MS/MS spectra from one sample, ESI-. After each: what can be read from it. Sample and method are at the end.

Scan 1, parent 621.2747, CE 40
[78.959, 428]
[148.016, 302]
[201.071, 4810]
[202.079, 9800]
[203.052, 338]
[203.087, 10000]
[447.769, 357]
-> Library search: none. Candidate ion formulas, none certain: C22H46N4O14P- 0.50. The spectrum may be mixed. Retention 332 s.

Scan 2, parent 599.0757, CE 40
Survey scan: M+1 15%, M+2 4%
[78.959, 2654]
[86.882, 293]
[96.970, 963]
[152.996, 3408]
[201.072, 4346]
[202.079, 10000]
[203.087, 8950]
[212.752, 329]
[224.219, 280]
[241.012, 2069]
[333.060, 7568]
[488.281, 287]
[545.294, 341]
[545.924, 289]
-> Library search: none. Candidate ion formulas, none certain: C19H24N2O18P- 0.29. Retention 333 s.

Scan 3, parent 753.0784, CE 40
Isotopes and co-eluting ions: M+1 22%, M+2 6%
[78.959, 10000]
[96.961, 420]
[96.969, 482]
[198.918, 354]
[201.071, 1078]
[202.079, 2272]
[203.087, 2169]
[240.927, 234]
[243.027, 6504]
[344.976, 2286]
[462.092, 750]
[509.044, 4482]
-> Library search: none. Candidate ion formulas, none certain: C22H31N2O23P2- 0.40. Retention 333 s.

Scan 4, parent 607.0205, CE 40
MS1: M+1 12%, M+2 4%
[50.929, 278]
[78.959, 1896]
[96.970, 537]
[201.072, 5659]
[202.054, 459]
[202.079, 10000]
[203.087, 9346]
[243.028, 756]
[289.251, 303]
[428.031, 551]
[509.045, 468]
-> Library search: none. Candidate ion formulas, none certain: C16H21N2O19P2- 0.16. Retention 336 s.

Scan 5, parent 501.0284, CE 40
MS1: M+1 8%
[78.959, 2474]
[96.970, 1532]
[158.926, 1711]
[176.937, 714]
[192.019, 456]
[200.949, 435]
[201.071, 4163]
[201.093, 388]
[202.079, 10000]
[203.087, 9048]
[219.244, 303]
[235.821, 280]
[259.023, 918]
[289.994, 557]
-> Likely copper adduct ion: CuC11H23N4O12Cl-. Retention 342 s.

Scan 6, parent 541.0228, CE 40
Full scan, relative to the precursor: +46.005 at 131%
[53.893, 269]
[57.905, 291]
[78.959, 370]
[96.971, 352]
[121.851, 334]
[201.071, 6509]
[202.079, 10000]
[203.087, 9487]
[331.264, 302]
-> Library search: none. Candidate ion formulas, none certain: C17H18O18P- 0.53. If right, neutral C17H19O18P, [M-H]-. Retention 343 s.

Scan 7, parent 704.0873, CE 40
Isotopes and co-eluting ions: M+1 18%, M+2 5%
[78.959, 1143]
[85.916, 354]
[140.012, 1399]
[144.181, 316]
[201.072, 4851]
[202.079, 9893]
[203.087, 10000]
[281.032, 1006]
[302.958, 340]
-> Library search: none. Candidate ion formulas, none certain: C24H28ClFNO20- 0.69; C37H24NO10P2- 0.30. If C24H28ClFNO20-: fragment formulas: 281.032 C9H10FO9-, 140.012 C3H7ClNO3-, 78.959 CClO2-. Retention 345 s.

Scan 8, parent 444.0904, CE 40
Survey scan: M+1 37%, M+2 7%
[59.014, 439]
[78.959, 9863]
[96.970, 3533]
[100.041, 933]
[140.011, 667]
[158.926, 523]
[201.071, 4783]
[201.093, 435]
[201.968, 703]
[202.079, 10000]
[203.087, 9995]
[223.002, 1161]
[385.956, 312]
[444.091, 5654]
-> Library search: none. No formula scored well. Retention 345 s.

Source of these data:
Instrument: Thermo Orbitrap Exploris 120
Run type: pooled QC
Sample: material: Colon; chromatography: HILIC; Premier ZHILIC column (2.1 × 100 mm, 1.7 μm)
Data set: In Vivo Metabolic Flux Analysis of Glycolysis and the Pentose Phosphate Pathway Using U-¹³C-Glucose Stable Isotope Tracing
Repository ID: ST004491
